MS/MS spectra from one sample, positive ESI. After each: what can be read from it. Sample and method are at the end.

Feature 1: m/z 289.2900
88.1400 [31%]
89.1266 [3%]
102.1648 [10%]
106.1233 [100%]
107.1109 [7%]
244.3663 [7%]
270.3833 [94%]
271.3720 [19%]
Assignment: Ion formula probably C17H38NO2+. The selected precursor is its M+1 isotope peak. RT 666 s.

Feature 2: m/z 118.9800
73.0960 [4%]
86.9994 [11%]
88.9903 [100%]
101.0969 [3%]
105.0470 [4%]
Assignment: Reads as inorganic or metal-containing ion. This scan alone may not settle the call. Confidence 0.78. RT 641 s.

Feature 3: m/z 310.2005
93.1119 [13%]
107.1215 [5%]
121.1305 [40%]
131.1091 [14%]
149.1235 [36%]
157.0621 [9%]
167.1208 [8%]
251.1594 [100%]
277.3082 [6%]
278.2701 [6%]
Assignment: Composition C15H29NNaO4+; not identified further. Another ion of the same compound would help confirm this. Some main peaks are unassigned, so the spectrum may be mixed. RT 621 s.

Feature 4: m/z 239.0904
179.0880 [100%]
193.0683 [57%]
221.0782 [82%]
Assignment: Ion formula probably C12H15O5+. This scan alone may not settle the call. Some main peaks are unassigned, so the spectrum may be mixed. RT 625 s.

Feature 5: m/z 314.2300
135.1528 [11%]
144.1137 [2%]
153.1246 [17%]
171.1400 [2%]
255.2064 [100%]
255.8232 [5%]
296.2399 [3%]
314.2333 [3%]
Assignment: Ion formula probably C17H32NO4+. This scan alone may not settle the call. Some main peaks are unassigned, so the spectrum may be mixed. RT 650 s.

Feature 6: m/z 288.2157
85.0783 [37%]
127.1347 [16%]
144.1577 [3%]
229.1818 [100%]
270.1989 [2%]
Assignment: Ion formula probably C15H30NO4+. This scan alone may not settle the call. Confidence 0.64. RT 631 s.
Peak assignments: 229.1818 = C13H25O3+ (C2H5NO lost)

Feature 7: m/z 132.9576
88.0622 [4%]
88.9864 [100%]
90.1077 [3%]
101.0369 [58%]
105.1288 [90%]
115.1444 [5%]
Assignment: Reads as inorganic or metal-containing ion. This scan alone may not settle the call. Confidence 0.70. RT 633 s.

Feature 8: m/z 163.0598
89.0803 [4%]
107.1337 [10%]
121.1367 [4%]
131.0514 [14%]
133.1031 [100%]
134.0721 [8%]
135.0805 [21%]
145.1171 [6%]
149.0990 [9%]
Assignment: Ion formula probably C6H11O5+. This scan alone may not settle the call. Some main peaks are unassigned, so the spectrum may be mixed. RT 634 s.

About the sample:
Source: Homo sapiens
Acquired on: LTQ Orbitrap Velos (Thermo Scientific)
Sample metadata: material: maternal plasma
Project: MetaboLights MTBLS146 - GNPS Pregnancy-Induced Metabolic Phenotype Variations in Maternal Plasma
